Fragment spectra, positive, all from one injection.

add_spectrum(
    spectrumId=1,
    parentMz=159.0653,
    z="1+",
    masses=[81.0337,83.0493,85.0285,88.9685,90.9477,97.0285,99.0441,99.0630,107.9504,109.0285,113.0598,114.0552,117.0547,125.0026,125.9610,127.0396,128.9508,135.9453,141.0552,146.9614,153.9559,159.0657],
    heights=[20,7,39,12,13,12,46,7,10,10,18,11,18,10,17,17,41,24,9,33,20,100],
    assignment=["C5H5O+ (C2H6O3 lost)","C5H7O+ (C2H4O3 lost)","C4H5O2+ (C3H6O2 lost)","","","C5H5O2+ (C2H6O2 lost)","C5H7O2+ (C2H4O2 lost)","","","C6H5O2+ (CH6O2 lost)","C6H9O2+ (CH2O2 lost)","","C5H9O3+ (C2H2O lost)","","","C6H7O3+ (CH4O lost)","","","C7H9O3+ (H2O lost)","","","C7H11O4+ (precursor)"]
)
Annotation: Likely formula C7H10O4 ([M+H]+, ion C7H11O4+). Confidence 0.90. RT 69 s.

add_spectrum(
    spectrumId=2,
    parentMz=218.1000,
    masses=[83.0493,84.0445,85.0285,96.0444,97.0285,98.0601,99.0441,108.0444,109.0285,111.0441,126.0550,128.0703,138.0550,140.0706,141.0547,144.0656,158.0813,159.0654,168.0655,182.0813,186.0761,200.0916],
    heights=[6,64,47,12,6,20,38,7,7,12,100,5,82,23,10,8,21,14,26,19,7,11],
    assignment=["C5H7O+","C4H6NO+","C4H5O2+","C5H6NO+","C5H5O2+","C5H8NO+","C5H7O2+","C6H6NO+","C6H5O2+","C6H7O2+","C6H8NO2+ (C3H8O3 lost)","C6H10NO2+ (C3H6O3 lost)","C7H8NO2+ (C2H8O3 lost)","C7H10NO2+ (C2H6O3 lost)","C7H9O3+ (C2H7NO2 lost)","C6H10NO3+ (C3H6O2 lost)","C7H12NO3+ (C2H4O2 lost)","C7H11O4+ (C2H5NO lost)","C8H10NO3+ (CH6O2 lost)","C9H12NO3+ (2 H2O lost)","C8H12NO4+ (CH4O lost)","C9H14NO4+ (H2O lost)"]
)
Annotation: Likely formula C9H15NO5 ([M+H]+, ion C9H16NO5+). Confidence 0.77. RT 69 s.

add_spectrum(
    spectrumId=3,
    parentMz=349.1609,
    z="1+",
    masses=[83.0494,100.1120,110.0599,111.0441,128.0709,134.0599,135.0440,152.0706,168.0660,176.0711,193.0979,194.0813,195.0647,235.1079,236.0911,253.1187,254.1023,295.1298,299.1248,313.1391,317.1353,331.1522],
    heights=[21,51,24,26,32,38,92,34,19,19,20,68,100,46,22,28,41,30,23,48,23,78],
    assignment=["C5H7O+","C6H14N+","C6H8NO+","C6H7O2+","C6H10NO2+","C8H8NO+","C8H7O2+","C8H10NO2+","C8H10NO3+","C10H10NO2+","","","","C12H15N2O3+","C12H14NO4+","C12H17N2O4+ (C2H8O4 lost)","C12H16NO5+ (C2H9NO3 lost)","C14H19N2O5+ (3 H2O lost)","C13H19N2O6+ (CH6O2 lost)","C14H21N2O6+ (2 H2O lost)","C13H21N2O7+ (CH4O lost)",""]
)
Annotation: Likely formula C14H24N2O8 ([M+H]+, ion C14H25N2O8+). Confidence 0.91. RT 71 s.

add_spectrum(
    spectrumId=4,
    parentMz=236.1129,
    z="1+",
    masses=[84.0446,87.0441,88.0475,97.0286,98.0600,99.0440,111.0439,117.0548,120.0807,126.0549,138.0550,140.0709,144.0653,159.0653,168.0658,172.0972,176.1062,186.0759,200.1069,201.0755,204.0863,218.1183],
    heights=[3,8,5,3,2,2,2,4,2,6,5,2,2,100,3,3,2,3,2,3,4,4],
    assignment=["","C4H7O2+","","","","","","C5H9O3+","","","","","","C7H11O4+ (C2H7NO2 lost)","","","","","","","",""]
)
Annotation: [M+NH4]+ of C9H14O6; best candidate, uncertain: triacetin, CC(=O)OCC(COC(C)=O)OC(C)=O. Confidence 0.55. RT 72 s.
Ranked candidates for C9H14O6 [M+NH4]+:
- triacetin, CC(=O)OCC(COC(C)=O)OC(C)=O (55%)
- none of these (45%)

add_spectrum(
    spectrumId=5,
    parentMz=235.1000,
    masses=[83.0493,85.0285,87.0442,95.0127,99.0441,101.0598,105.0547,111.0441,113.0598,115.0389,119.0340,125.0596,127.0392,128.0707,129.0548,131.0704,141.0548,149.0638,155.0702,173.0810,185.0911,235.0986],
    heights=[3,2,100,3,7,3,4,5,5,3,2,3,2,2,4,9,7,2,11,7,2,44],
    assignment=["","","C4H7O2+","","C5H7O2+","","C4H9O3+","C6H7O2+","C6H9O2+","","","","","","","C6H11O3+","C7H9O3+ (C3H10OS lost)","","C8H11O3+ (C2H8OS lost)","C8H13O4+ (C2H6S lost)","","C10H19O4S+ (precursor)"]
)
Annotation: Likely formula C10H19O4S ([M]+, ion C10H19O4S+). Confidence 0.72. RT 73 s.
Ranked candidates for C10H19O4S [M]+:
- C[S+](C)CCCC(=O)OCCCC(=O)O (in silico) (15%)
- none of these (85%)

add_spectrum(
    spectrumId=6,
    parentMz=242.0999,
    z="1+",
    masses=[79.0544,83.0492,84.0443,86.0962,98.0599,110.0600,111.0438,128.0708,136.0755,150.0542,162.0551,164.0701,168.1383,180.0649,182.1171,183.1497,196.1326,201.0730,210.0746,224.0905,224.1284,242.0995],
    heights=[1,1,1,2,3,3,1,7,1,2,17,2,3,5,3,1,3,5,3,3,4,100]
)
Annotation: Tentative composition C9H17NNaO5+. RT 74 s.

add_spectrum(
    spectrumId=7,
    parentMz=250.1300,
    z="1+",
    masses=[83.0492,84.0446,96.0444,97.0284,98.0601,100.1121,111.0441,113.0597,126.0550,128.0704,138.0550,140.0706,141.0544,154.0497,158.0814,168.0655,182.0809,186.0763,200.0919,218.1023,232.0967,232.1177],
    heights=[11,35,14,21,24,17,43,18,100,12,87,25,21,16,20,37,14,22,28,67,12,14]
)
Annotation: Low-mass fragments fit 158.0814 C7H12NO3+, 128.0704 C6H10NO2+, 113.0597 C6H9O2+, 100.1121 C6H14N+, 98.0601 C5H8NO+, 84.0446 C4H6NO+, 83.0492 C5H7O+. No confident formula. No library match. RT 75 s.

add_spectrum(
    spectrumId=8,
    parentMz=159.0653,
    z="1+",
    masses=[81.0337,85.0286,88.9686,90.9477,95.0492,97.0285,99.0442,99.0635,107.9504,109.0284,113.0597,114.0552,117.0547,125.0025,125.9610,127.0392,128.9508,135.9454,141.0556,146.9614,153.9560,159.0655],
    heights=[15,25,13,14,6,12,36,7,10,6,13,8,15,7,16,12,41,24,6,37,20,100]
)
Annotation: Composition C7H11O4+; not identified further. May be an in-source fragment. RT 75 s.

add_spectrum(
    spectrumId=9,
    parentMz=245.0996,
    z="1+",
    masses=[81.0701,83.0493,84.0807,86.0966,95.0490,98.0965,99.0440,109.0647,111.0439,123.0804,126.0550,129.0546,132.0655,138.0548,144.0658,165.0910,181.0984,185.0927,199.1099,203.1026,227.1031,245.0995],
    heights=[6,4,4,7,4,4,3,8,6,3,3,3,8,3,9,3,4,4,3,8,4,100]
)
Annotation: Low-mass fragments fit 138.0548 C7H8NO2+, 126.0550 C6H8NO2+, 109.0647 C7H9O+, 98.0965 C6H12N+, 95.0490 C6H7O+, 86.0966 C5H12N+, 84.0807 C5H10N+, 83.0493 C5H7O+, 81.0701 C6H9+. No confident formula. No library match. RT 75 s.

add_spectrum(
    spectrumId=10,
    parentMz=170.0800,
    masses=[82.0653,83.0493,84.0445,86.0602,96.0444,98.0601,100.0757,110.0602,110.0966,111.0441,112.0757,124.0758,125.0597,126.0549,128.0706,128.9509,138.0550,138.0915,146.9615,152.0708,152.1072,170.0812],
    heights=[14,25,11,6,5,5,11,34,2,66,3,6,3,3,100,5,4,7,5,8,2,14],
    assignment=["C5H8N+ (C3H4O3 lost)","C5H7O+ (C3H5NO2 lost)","C4H6NO+ (C4H6O2 lost)","C4H8NO+ (C4H4O2 lost)","C5H6NO+ (C3H6O2 lost)","C5H8NO+ (C3H4O2 lost)","C5H10NO+ (C3H2O2 lost)","C6H8NO+ (C2H4O2 lost)","","C6H7O2+ (C2H5NO lost)","","C7H10NO+ (CH2O2 lost)","","","C6H10NO2+ (C2H2O lost)","","","","","C8H10NO2+ (H2O lost)","","C8H12NO3+ (precursor)"]
)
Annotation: Likely formula C8H11NO3 ([M+H]+, ion C8H12NO3+). Confidence 0.85. RT 77 s.

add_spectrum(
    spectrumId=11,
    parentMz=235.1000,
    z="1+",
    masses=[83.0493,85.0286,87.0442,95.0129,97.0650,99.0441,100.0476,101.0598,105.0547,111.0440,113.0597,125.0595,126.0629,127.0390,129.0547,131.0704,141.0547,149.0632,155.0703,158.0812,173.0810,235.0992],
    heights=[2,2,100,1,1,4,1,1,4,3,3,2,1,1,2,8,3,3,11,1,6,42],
    assignment=["","","C4H7O2+","","","C5H7O2+","","","C4H9O3+","","","","","","","C6H11O3+","","","C8H11O3+ (C2H8OS lost)","","C8H13O4+ (C2H6S lost)","C10H19O4S+ (precursor)"]
)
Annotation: Likely formula C10H19O4S ([M]+, ion C10H19O4S+). Confidence 0.73. RT 79 s.
Ranked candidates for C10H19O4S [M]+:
- C[S+](C)CCCC(=O)OCCCC(=O)O (in silico) (15%)
- none of these (85%)

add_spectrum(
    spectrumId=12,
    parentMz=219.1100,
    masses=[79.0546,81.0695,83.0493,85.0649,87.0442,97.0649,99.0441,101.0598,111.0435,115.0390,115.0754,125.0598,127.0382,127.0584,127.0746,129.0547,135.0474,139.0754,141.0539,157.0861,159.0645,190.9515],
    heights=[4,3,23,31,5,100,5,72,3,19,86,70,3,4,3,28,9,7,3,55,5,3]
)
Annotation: Low-mass fragments fit 157.0861 C8H13O3+, 139.0754 C8H11O2+, 125.0598 C7H9O2+, 115.0754 C6H11O2+, 101.0598 C5H9O2+, 99.0441 C5H7O2+, 97.0649 C6H9O+, 87.0442 C4H7O2+, 85.0649 C5H9O+, 83.0493 C5H7O+. No confident formula. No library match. RT 80 s.

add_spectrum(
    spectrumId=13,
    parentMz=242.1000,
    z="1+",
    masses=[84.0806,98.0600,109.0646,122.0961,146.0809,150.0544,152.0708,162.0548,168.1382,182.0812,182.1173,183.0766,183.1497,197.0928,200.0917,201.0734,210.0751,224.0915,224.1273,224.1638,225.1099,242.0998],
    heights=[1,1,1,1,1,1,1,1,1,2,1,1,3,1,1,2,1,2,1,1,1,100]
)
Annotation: Tentative composition C9H17NNaO5+. A better scan would help confirm this. RT 80 s.

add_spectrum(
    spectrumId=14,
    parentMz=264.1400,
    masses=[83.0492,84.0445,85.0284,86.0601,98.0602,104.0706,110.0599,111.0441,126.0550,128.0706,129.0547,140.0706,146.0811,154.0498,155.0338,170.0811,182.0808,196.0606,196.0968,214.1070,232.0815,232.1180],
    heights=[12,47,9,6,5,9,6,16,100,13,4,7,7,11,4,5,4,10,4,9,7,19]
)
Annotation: Low-mass fragments fit 110.0599 C6H8NO+, 98.0602 C5H8NO+, 86.0601 C4H8NO+, 84.0445 C4H6NO+, 83.0492 C5H7O+. No confident formula. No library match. RT 81 s.

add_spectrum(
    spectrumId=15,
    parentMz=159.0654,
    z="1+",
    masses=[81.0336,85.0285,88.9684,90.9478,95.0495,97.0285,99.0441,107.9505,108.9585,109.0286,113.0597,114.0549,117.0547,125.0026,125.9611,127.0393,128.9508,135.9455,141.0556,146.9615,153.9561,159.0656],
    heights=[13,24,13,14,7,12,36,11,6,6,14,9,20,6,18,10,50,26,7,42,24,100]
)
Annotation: Likely formula C7H10O4 ([M+H]+, ion C7H11O4+). RT 81 s.

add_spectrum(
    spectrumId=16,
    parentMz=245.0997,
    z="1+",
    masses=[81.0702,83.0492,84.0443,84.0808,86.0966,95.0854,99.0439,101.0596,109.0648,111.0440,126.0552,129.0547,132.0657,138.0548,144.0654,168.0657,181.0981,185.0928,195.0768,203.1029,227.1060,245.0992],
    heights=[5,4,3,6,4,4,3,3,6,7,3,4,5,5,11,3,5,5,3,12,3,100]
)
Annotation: Low-mass fragments fit 168.0657 C8H10NO3+, 138.0548 C7H8NO2+, 126.0552 C6H8NO2+, 109.0648 C7H9O+, 101.0596 C5H9O2+, 95.0854 C7H11+, 86.0966 C5H12N+, 84.0808 C5H10N+, 84.0443 C4H6NO+, 83.0492 C5H7O+, 81.0702 C6H9+. No confident formula. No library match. RT 81 s.

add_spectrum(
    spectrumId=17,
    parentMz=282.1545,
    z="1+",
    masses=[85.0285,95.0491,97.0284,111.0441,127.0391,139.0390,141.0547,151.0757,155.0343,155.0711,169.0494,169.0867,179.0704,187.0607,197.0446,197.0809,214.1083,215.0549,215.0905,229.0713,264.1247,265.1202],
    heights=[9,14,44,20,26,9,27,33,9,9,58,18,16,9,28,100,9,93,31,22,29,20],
    assignment=["C4H5O2+","C6H7O+","C5H5O2+","C6H7O2+","C6H7O3+","C7H7O3+","C7H9O3+","C9H11O2+","C7H7O4+","C8H11O3+","C8H9O4+","C9H13O3+","C10H11O3+","C8H11O5+ (C3H13NO2 lost)","","C10H13O4+ (CH11NO3 lost)","C10H16NO4+ (CH8O3 lost)","","C10H15O5+ (CH9NO2 lost)","","",""]
)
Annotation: Tentative composition C11H24NO7+. Confidence 0.76. RT 84 s.

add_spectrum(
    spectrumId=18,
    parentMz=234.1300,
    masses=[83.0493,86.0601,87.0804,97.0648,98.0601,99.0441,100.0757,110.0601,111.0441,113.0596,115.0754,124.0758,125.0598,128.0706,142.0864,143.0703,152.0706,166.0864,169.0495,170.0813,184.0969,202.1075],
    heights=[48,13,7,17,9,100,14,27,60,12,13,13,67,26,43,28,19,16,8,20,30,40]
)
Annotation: No confident formula. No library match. RT 84 s.

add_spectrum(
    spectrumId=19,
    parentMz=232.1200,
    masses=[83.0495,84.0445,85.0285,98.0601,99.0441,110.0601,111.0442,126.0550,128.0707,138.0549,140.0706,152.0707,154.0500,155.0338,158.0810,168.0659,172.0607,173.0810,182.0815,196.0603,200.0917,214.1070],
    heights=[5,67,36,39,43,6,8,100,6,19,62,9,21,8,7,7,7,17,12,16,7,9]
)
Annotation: Low-mass fragments fit 173.0810 C8H13O4+, 172.0607 C7H10NO4+, 128.0707 C6H10NO2+, 111.0442 C6H7O2+, 110.0601 C6H8NO+, 98.0601 C5H8NO+, 85.0285 C4H5O2+, 84.0445 C4H6NO+, 83.0495 C5H7O+. No confident formula. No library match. RT 84 s.

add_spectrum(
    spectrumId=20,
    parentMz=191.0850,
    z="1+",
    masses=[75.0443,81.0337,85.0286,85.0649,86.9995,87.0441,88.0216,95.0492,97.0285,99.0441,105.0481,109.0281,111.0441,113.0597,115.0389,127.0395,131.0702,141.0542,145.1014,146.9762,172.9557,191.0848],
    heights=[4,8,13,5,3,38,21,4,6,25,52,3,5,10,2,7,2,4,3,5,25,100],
    assignment=["C3H7O2+","C5H5O+","C4H5O2+","C5H9O+","","C4H7O2+","C3H6NS+","C6H7O+ (CH8N2OS lost)","C5H5O2+ (C2H10N2S lost)","C5H7O2+ (C2H8N2S lost)","C3H9N2S+ (C4H6O2 lost)","","C6H7O2+ (CH8N2S lost)","C6H9O2+ (CH6N2S lost)","","","","","","","","C7H15N2O2S+ (precursor)"]
)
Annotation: Likely formula C7H14N2O2S ([M+H]+, ion C7H15N2O2S+). Confidence 0.79. RT 85 s.

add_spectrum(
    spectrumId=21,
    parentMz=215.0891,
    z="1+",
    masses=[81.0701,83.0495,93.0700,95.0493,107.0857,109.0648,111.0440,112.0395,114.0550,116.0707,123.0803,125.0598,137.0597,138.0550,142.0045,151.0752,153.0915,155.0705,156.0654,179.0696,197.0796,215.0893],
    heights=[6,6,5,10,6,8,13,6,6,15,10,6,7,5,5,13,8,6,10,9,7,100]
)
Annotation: Losses from the precursor: H2O to 197.0796. Low-mass fragments fit 156.0654 C7H10NO3+, 138.0550 C7H8NO2+. No confident formula. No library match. RT 85 s.

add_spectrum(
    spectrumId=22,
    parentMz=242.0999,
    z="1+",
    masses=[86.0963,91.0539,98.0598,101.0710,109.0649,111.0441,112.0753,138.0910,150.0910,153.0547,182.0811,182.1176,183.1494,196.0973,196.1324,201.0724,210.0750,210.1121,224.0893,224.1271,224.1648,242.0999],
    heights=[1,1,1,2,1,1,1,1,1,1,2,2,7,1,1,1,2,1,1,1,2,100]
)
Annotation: Tentative composition C9H17NNaO5+. A better scan would help confirm this. RT 86 s.

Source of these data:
Source given for the study: environmental samples
Acquired on: Q Exactive
Setting: coral reef, Moorea
Extract: solid-phase extraction (PPL)
Material: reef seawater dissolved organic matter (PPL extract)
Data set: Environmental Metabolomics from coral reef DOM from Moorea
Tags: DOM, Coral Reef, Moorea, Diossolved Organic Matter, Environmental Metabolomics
